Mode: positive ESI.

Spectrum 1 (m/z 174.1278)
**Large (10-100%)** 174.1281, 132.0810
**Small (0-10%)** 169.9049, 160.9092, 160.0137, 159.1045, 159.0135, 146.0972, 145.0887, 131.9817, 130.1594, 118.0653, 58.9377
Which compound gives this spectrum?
Tentatively 2,2,4-Trimethyl-1,2-dihydroquinoline, CC1=CC(C)(C)Nc2ccccc21 (C12H15N, [M+H]+). (p = 0.67). RT 23.3 min.
Peaks: m/z 174.1281 C12H16N+ precursor; m/z 159.1045 C11H13N+•; m/z 146.0972 C10H12N+ loss of C2H4; m/z 145.0887 C10H11N+•; m/z 132.0810 C9H10N+ loss of C3H6; m/z 118.0653 C8H8N+ loss of C4H8
Ranked candidates for C12H15N [M+H]+: 2,2,4-Trimethyl-1,2-dihydroquinoline, CC1=CC(C)(C)Nc2ccccc21 67%; other 33%

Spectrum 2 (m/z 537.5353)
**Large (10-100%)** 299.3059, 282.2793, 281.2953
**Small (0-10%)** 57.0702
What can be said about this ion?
[M+H]+ of C34H68N2O2; probably N-[2-(hexadecanoylamino)ethyl]hexadecanamide, CCCCCCCCCCCCCCCC(=O)NCCNC(=O)CCCCCCCCCCCCCCC or a near isomer. Likely class: Fatty Acyls. (p = 0.73). RT 23.3 min.
Peaks: m/z 299.3059 C18H39N2O+; m/z 282.2793 C18H36NO+; m/z 281.2953 C18H37N2+
Ranked candidates for C34H68N2O2 [M+H]+: N-[2-(hexadecanoylamino)ethyl]hexadecanamide, CCCCCCCCCCCCCCCC(=O)NCCNC(=O)CCCCCCCCCCCCCCC 73%; 2-hexyl-N-[2-(2-hexyldecanoylamino)ethyl]decanamide, CCCCCCCCC(CCCCCC)C(=O)NCCNC(=O)C(CCCCCC)CCCCCCCC 4%; other 23%

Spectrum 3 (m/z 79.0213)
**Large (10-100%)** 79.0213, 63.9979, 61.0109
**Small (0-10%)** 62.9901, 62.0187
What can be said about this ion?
Best structure, with high confidence: Dimethyl sulfoxide, C[S+](C)[O-] (C2H6OS, [M+H]+). (p = 0.90). RT 23.3 min.
Peaks: m/z 79.0213 C2H7OS+ precursor; m/z 61.0109 C2H5S+ loss of H2O
Ranked candidates for C2H6OS [M+H]+: Dimethyl sulfoxide, C[S+](C)[O-] 90%; other 10%

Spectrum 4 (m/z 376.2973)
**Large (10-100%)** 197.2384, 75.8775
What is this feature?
Composition C22H43KNO+; not identified further. Another ion of the same compound would help confirm this. RT 23.4 min.

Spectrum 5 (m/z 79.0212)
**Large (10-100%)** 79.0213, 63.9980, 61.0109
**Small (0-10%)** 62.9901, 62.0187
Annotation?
Best structure, with high confidence: Dimethyl sulfoxide, C[S+](C)[O-] (C2H6OS, [M+H]+). (p = 0.90). RT 23.5 min.
Peaks: m/z 79.0213 C2H7OS+ precursor; m/z 61.0109 C2H5S+ loss of H2O
Ranked candidates for C2H6OS [M+H]+: Dimethyl sulfoxide, C[S+](C)[O-] 90%; other 10%

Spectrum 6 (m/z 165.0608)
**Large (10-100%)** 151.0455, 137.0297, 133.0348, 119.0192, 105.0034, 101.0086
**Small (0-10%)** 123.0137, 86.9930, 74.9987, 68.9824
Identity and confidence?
Probably not a sample metabolite as such: magnesium adduct ion, MgC4H13O5+. (p = 0.94). RT 23.5 min.

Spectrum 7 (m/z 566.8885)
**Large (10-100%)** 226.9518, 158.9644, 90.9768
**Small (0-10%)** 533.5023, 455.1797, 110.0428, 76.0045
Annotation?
Likely inorganic or metal-containing ion. (p = 0.80). RT 23.5 min.

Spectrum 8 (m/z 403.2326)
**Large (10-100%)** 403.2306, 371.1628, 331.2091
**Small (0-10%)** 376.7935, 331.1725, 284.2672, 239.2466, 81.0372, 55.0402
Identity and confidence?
Ion formula probably C18H36NaO8+. This scan alone may not settle the call. RT 23.6 min.

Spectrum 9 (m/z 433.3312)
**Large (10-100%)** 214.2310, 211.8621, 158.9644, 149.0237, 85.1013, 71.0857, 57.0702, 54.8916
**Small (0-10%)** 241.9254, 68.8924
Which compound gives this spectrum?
Likely formula C27H44O4 ([M+H]+, ion C27H45O4+). Likely class: Benzene and substituted derivatives. (p = 0.90). RT 23.6 min.
Peaks: m/z 149.0237 C8H5O3+; m/z 85.1013 C6H13+; m/z 71.0857 C5H11+; m/z 57.0702 C4H9+
Ranked candidates for C27H44O4 [M+H]+: CC(C)CCCCCCCOC(=O)c1ccccc1C(=O)OCCCCCCC(C)C 14%; 2-O-decyl 1-O-nonyl benzene-1,2-dicarboxylate, CCCCCCCCCCOC(=O)c1ccccc1C(=O)OCCCCCCCCC 9%; other 77%

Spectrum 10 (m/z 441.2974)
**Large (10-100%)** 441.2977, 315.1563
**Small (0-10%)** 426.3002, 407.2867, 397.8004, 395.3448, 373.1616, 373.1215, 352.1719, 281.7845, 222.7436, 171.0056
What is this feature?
[M+Na]+ of C26H42O4; a weak lead is Diisononyl phthalate, CC(C)CCCCCCOC(=O)c1ccccc1C(=O)OCCCCCCC(C)C or something close to it. RT 23.6 min.

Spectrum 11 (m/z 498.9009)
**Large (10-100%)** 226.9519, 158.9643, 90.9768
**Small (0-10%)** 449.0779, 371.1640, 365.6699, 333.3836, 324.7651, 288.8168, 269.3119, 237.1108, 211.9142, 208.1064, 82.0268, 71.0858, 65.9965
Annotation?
Probably not a sample metabolite as such: salt cluster ion, C7H3O10F6Na6+. (p = 0.96). RT 23.6 min.

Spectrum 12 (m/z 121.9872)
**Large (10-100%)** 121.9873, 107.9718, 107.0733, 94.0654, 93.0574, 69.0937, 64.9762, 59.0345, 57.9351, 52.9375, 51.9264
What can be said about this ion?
Likely inorganic or metal-containing ion. (p = 0.80). RT 23.6 min.

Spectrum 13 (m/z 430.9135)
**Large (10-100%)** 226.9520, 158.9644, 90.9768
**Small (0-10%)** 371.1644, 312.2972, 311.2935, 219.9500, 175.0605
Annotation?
Probably not a sample metabolite as such: salt cluster ion, C6H6O12Na7+. (p = 0.84). RT 23.7 min.

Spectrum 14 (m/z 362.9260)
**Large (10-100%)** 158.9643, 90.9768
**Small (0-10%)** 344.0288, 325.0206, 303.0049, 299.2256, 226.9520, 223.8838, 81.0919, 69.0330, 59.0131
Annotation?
Probably not a sample metabolite as such: salt cluster ion, C5H5O10Na6+. (p = 0.94). RT 23.7 min.

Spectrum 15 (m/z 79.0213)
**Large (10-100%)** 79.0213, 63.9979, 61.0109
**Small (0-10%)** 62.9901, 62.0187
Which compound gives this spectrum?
Best structure, with high confidence: Dimethyl sulfoxide, C[S+](C)[O-] (C2H6OS, [M+H]+). (p = 0.90). RT 23.7 min.
Peaks: m/z 79.0213 C2H7OS+ precursor; m/z 61.0109 C2H5S+ loss of H2O
Ranked candidates for C2H6OS [M+H]+: Dimethyl sulfoxide, C[S+](C)[O-] 90%; other 10%

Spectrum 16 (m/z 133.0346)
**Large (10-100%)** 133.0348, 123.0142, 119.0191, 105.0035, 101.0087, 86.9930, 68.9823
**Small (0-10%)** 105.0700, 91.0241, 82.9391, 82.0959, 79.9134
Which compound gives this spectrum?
Probably not a sample metabolite as such: magnesium adduct ion, MgC3H9O4+. (p = 0.97). RT 23.8 min.

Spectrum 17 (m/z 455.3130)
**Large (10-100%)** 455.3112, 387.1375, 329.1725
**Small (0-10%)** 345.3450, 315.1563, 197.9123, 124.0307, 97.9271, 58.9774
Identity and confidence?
Ion formula probably C27H44NaO4+. RT 23.8 min.

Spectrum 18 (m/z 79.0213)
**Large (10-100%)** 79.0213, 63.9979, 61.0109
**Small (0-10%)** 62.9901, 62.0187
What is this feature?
Best structure, with high confidence: Dimethyl sulfoxide, C[S+](C)[O-] (C2H6OS, [M+H]+). (p = 0.90). RT 23.9 min.
Peaks: m/z 79.0213 C2H7OS+ precursor; m/z 61.0109 C2H5S+ loss of H2O
Ranked candidates for C2H6OS [M+H]+: Dimethyl sulfoxide, C[S+](C)[O-] 90%; other 10%

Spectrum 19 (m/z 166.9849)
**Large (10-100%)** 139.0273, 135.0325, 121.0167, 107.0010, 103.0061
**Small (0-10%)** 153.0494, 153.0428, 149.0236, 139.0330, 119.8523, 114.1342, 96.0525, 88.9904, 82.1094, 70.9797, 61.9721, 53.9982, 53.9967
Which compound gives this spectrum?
Likely inorganic or metal-containing ion. This scan alone may not settle the call. (p = 0.78). RT 24.0 min.

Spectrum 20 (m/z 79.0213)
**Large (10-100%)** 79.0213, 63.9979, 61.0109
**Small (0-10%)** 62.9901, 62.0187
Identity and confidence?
Best structure, with high confidence: Dimethyl sulfoxide, C[S+](C)[O-] (C2H6OS, [M+H]+). (p = 0.90). RT 24.0 min.
Peaks: m/z 79.0213 C2H7OS+ precursor; m/z 61.0109 C2H5S+ loss of H2O
Ranked candidates for C2H6OS [M+H]+: Dimethyl sulfoxide, C[S+](C)[O-] 90%; other 10%

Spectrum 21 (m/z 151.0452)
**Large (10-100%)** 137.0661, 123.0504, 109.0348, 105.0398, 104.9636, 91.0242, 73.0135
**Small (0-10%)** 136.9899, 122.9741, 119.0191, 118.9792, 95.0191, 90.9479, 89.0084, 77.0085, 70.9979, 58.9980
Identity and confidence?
Mass differences fit CO to 123.0504, C2H2O to 109.0348, CH2O2 to 105.0398, C2H4O2 to 91.0242. RT 24.0 min.

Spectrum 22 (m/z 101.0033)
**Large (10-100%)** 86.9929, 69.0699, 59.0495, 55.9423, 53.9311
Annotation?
Composition C2H6NaOS+; not identified further. Another ion of the same compound would help confirm this. RT 24.1 min.

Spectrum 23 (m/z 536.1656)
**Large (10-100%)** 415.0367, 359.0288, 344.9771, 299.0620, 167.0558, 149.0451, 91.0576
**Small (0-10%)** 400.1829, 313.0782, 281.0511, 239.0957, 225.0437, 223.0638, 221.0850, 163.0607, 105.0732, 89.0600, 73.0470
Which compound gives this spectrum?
Likely siloxane background ion. (p = 0.95). RT 24.1 min.

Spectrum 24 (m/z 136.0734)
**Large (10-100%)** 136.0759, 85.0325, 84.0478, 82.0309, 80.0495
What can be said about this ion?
Ion formula probably C6H11NNaO+. This scan alone may not settle the call. RT 24.1 min.

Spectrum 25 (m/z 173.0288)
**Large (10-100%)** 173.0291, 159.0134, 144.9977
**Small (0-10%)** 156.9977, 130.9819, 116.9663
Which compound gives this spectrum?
Probably not a sample metabolite as such: magnesium adduct ion, MgC4H6N4ONa+. This scan alone may not settle the call. (p = 0.82). RT 24.1 min.

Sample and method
Mass spectrometer: Q Exactive HF
Setting: river, Luxembourg monitoring
Method: LC-HRMS Q Exactive HF, positive mode
Material: river surface water
Extract: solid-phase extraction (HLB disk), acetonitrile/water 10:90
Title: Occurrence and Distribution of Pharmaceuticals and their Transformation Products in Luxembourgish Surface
